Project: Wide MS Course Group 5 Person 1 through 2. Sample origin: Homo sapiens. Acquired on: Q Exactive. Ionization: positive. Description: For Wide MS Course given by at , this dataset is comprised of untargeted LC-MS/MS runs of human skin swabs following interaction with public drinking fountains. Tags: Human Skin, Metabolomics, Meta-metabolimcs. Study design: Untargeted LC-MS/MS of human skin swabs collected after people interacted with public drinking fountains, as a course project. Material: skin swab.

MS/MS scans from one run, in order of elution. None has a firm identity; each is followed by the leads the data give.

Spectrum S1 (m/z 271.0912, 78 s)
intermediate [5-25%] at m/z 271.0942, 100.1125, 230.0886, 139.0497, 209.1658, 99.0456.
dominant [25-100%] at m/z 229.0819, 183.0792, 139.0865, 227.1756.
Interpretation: [M+Na]+ of C9H16N2O6; a weak lead is Tetrahydrouridine, O=C1NC(O)CCN1C1OC(CO)C(O)C1O or something close to it. A better scan would help confirm this.
Assigned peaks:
  100.1125 C6H14N+
  139.0497 C6H7N2O2+
  139.0865 C7H11N2O+
  229.0819 C9H13N2O5+
Possible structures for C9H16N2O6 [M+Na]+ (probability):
  Tetrahydrouridine, O=C1NC(O)CCN1C1OC(CO)C(O)C1O 0.35
  not listed 0.65

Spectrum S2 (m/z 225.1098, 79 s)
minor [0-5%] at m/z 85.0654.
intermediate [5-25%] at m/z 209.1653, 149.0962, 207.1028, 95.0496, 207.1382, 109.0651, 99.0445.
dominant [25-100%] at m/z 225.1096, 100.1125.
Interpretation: Ion formula probably C10H18NaO4+.

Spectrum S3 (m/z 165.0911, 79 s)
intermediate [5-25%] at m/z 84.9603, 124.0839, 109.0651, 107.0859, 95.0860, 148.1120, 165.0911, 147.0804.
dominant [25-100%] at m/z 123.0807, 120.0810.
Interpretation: Precursor loses C2H2O to 123.0807. By mass alone: 123.0807 C8H11O+, 120.0810 C8H10N+, 109.0651 C7H9O+, 107.0859 C8H11+, 95.0860 C7H11+. No confident formula. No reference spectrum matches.

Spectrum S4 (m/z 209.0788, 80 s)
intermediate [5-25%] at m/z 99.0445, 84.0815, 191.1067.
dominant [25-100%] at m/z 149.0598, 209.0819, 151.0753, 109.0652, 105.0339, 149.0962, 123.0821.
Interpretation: By mass alone: 109.0652 C7H9O+, 99.0445 C5H7O2+. No confident formula. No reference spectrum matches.

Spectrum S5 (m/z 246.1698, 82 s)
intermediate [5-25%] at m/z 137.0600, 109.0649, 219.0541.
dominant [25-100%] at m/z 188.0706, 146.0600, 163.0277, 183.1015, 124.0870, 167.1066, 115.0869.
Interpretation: Ion formula probably C12H24NO4+. Some main peaks are unassigned, so the spectrum may be mixed.

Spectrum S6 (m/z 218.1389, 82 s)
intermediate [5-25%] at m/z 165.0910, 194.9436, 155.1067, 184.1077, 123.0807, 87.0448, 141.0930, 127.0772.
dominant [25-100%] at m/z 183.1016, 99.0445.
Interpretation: The ion is C10H20NO4+. A better scan would help confirm this.
Assigned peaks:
  87.0448 C4H7O2+
  99.0445 C5H7O2+
  123.0807 C8H11O+
  155.1067 C9H15O2+
  165.0910 C10H13O2+
  183.1016 C10H15O3+

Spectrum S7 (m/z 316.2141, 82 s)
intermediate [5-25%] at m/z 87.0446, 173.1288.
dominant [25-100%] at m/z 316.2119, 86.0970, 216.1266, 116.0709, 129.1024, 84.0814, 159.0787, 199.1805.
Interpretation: Ion formula probably C16H30NO5+.

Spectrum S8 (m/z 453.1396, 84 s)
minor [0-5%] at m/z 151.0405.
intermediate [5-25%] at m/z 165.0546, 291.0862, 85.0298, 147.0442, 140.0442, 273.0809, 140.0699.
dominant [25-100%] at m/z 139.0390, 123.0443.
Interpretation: [M+H]+ of C21H24O11; a weak lead is Catechin 7-O-glucopyranoside, OCC1OC(Oc2cc(O)c3c(c2)OC(c2ccc(O)c(O)c2)C(O)C3)C(O)C(O)C1O or something close to it.
Assigned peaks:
  123.0443 C7H7O2+
  139.0390 C7H7O3+
  147.0442 C9H7O2+
  165.0546 C9H9O3+
  273.0809 C8H17O10+
  291.0862 C15H15O6+
Possible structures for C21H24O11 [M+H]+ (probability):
  Catechin 7-O-glucopyranoside, OCC1OC(Oc2cc(O)c3c(c2)OC(c2ccc(O)c(O)c2)C(O)C3)C(O)C(O)C1O 0.50
  Catechin-5-O-glucoside, OCC1OC(Oc2cc(O)cc3c2CC(O)C(c2ccc(O)c(O)c2)O3)C(O)C(O)C1O 0.17
  Catechin 4'-O-glucopyranoside, OCC1OC(Oc2ccc(C3Oc4cc(O)cc(O)c4CC3O)cc2O)C(O)C(O)C1O 0.07
  Catechin 3'-glucoside, OCC1OC(Oc2cc(C3Oc4cc(O)cc(O)c4CC3O)ccc2O)C(O)C(O)C1O 0.05
  not listed 0.21

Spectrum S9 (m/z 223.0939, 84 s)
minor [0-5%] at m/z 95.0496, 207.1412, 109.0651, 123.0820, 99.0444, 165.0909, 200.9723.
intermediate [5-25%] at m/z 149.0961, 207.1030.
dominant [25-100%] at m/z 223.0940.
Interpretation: By mass alone: 109.0651 C7H9O+, 99.0444 C5H7O2+, 95.0496 C6H7O+. No confident formula. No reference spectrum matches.

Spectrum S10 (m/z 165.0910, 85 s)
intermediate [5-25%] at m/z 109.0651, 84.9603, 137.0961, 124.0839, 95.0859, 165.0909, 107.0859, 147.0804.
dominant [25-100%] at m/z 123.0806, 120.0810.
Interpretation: Precursor loses CO to 137.0961, C2H2O to 123.0806. By mass alone: 137.0961 C9H13O+, 123.0806 C8H11O+, 120.0810 C8H10N+, 109.0651 C7H9O+, 107.0859 C8H11+, 95.0859 C7H11+. No confident formula. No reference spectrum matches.

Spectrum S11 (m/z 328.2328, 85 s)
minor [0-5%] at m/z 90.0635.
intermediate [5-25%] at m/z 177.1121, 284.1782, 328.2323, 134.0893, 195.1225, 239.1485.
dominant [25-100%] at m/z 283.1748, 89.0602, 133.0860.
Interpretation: Tentatively CCOCCOCCOCCOCCOCCOCCO (C14H30O7, [M+NH4]+).
Assigned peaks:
  89.0602 C4H9O2+
  133.0860 C6H13O3+
  177.1121 C8H17O4+
  195.1225 C8H19O5+
  239.1485 C10H23O6+
  283.1748 C12H27O7+
  328.2323 C14H34NO7+ precursor
Possible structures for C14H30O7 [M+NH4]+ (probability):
  CCOCCOCCOCCOCCOCCOCCO 0.62
  not listed 0.38

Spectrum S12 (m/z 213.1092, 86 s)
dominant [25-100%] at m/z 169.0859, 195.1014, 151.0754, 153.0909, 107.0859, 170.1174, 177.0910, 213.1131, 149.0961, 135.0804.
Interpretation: No confident formula. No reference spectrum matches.

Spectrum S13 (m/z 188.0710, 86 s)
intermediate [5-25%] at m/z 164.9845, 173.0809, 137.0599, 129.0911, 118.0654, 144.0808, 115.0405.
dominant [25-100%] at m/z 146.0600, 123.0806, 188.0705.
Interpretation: Ion formula probably C11H10NO2+.

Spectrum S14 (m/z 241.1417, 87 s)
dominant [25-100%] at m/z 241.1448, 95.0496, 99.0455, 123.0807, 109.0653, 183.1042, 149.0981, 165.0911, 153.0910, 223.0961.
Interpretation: No confident formula. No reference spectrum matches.

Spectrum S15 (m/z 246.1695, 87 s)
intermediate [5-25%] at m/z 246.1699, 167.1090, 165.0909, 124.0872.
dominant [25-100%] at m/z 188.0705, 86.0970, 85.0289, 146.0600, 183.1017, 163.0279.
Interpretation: Ion formula probably C12H24NO4+.

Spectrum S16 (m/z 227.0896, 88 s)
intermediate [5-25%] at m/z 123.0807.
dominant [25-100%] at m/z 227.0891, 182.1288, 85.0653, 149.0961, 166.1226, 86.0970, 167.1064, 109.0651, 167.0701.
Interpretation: By mass alone: 85.0653 C5H9O+. No confident formula. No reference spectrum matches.

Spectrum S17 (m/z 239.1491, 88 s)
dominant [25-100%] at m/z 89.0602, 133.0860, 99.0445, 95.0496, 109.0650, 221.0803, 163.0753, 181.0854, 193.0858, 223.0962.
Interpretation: By mass alone: 133.0860 C6H13O3+, 89.0602 C4H9O2+. No confident formula. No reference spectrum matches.

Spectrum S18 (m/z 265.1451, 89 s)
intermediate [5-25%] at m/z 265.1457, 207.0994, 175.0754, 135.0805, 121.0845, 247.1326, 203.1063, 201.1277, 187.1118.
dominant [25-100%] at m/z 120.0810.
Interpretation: By mass alone: 135.0805 C9H11O+, 120.0810 C8H10N+. No confident formula. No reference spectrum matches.

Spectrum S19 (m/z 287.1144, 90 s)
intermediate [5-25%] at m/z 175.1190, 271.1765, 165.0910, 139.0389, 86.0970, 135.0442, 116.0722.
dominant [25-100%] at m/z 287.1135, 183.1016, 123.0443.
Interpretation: By mass alone: 123.0443 C7H7O2+, 86.0970 C5H12N+. No confident formula. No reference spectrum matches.

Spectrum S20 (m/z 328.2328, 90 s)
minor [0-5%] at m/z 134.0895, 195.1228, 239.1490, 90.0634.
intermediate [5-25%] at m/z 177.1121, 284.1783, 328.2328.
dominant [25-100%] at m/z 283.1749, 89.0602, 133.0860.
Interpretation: Tentatively CCOCCOCCOCCOCCOCCOCCO (C14H30O7, [M+NH4]+). Class: Organooxygen compounds.
Assigned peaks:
  89.0602 C4H9O2+
  133.0860 C6H13O3+
  177.1121 C8H17O4+
  195.1228 C8H19O5+
  239.1490 C10H23O6+
  283.1749 C12H27O7+
  328.2328 C14H34NO7+ precursor
Possible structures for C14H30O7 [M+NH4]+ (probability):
  CCOCCOCCOCCOCCOCCOCCO 0.62
  not listed 0.38

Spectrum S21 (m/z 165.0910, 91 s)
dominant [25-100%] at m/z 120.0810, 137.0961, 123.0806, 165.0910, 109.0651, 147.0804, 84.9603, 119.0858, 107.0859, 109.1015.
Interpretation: Precursor loses H2O to 147.0804, CO to 137.0961, C2H2O to 123.0806, CH2O2 to 119.0858. By mass alone: 137.0961 C9H13O+, 123.0806 C8H11O+, 120.0810 C8H10N+, 119.0858 C9H11+, 109.1015 C8H13+, 109.0651 C7H9O+, 107.0859 C8H11+. No confident formula. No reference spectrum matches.

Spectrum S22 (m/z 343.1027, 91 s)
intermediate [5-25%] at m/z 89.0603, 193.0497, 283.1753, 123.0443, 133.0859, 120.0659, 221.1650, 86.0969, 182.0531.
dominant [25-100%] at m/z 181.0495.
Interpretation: Precursor loses C6H10O5 to 181.0495. By mass alone: 123.0443 C7H7O2+, 120.0659 C4H10NO3+, 89.0603 C4H9O2+, 86.0969 C5H12N+. Formula candidates: C16H15N4O5+ (78% of fragment height). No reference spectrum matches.

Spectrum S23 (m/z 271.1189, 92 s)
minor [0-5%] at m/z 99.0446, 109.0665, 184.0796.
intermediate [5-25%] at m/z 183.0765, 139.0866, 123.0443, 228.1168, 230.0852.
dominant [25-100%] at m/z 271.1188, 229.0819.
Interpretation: Ion formula probably C13H19O6+. May be an in-source fragment.

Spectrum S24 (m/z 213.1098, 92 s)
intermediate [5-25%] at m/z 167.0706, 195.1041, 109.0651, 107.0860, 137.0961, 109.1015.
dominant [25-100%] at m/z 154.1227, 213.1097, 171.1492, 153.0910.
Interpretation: Ion formula probably C9H18NaO4+. The call may need more than this one scan.

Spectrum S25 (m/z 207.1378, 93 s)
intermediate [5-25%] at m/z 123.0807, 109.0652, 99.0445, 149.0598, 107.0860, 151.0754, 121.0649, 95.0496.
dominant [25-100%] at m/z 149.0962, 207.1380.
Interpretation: Precursor loses C4H8 to 151.0754. By mass alone: 149.0962 C10H13O+, 123.0807 C8H11O+, 121.0649 C8H9O+, 109.0652 C7H9O+, 107.0860 C8H11+, 99.0445 C5H7O2+, 95.0496 C6H7O+. No confident formula. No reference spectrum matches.

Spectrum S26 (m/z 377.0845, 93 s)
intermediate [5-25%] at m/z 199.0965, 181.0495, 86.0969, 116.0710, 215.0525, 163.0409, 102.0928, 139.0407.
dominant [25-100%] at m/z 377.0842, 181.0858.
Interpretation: By mass alone: 116.0710 C5H10NO2+, 86.0969 C5H12N+. No confident formula. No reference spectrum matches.

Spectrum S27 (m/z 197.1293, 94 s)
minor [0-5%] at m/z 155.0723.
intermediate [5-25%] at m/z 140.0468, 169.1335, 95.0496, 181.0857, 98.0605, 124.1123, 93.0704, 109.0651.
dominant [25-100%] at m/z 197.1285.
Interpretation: Ion formula probably C10H17N2O2+.
Assigned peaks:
  93.0704 C7H9+
  95.0496 C6H7O+
  98.0605 C5H8NO+
  109.0651 C7H9O+
  124.1123 C8H14N+
  169.1335 C9H17N2O+
  197.1285 C10H17N2O2+ precursor

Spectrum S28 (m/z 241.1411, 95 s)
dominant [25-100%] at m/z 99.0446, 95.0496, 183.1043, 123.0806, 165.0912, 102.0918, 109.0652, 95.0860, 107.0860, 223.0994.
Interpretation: By mass alone: 102.0918 C5H12NO+. No confident formula. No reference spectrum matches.

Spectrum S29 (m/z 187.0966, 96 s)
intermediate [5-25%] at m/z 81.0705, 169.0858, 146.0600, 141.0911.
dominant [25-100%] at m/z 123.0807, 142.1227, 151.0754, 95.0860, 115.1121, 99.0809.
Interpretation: C9H15O4+; most likely C9H14O4 as [M+H]+. No structure assigned.
Assigned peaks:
  81.0705 C6H9+
  95.0860 C7H11+
  99.0809 C6H11O+
  115.1121 C7H15O+
  123.0807 C8H11O+
  141.0911 C8H13O2+
  151.0754 C9H11O2+
  169.0858 C9H13O3+

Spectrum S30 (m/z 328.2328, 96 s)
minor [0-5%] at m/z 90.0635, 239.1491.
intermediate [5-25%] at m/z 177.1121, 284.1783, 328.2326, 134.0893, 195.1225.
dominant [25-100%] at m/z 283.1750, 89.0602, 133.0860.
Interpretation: Tentatively CCOCCOCCOCCOCCOCCOCCO (C14H30O7, [M+NH4]+). Class: Organooxygen compounds.
Assigned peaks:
  89.0602 C4H9O2+
  133.0860 C6H13O3+
  177.1121 C8H17O4+
  195.1225 C8H19O5+
  283.1750 C12H27O7+
  328.2326 C14H34NO7+ precursor
Possible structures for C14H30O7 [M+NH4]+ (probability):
  CCOCCOCCOCCOCCOCCOCCO 0.62
  not listed 0.38

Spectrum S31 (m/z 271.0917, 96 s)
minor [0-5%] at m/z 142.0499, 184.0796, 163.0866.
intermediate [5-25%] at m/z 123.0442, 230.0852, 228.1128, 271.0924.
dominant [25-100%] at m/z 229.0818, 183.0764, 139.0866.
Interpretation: Precursor loses C2H2O to 229.0818. Formula candidates: C11H15N2O6+ (76% of fragment height). Top candidate: [M+H]+ of C11H14N2O6. If C11H15N2O6+: assigned ions: 229.0818 C9H13N2O5+, 183.0764 C8H11N2O3+, 142.0499 C6H8NO3+, 139.0866 C7H11N2O+, 123.0442 C7H7O2+. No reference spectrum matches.

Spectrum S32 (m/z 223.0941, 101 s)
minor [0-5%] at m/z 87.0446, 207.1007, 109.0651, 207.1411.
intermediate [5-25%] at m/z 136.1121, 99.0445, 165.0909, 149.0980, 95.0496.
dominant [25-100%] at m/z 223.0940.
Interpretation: By mass alone: 109.0651 C7H9O+, 99.0445 C5H7O2+, 95.0496 C6H7O+, 87.0446 C4H7O2+. No confident formula. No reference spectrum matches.

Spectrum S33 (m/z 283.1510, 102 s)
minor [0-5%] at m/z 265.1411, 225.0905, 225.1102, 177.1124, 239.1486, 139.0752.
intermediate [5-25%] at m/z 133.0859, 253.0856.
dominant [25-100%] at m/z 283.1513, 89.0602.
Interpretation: Ion formula probably C13H24NaO5+.
Assigned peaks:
  89.0602 C4H9O2+
  133.0859 C6H13O3+
  139.0752 C8H11O2+
  177.1124 C8H17O4+
  225.1102 C10H18NaO4+
  265.1411 C13H22NaO4+
  283.1513 C13H24NaO5+ precursor

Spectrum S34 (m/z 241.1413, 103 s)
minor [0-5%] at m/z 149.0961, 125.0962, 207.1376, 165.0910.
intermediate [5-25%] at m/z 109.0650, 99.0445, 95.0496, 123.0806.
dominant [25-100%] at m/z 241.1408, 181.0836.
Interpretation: Ion formula probably C11H22NaO4+.
Assigned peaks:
  95.0496 C6H7O+
  99.0445 C5H7O2+
  109.0650 C7H9O+
  123.0806 C8H11O+
  125.0962 C8H13O+
  149.0961 C10H13O+
  181.0836 C8H14NaO3+
  241.1408 C11H22NaO4+ precursor
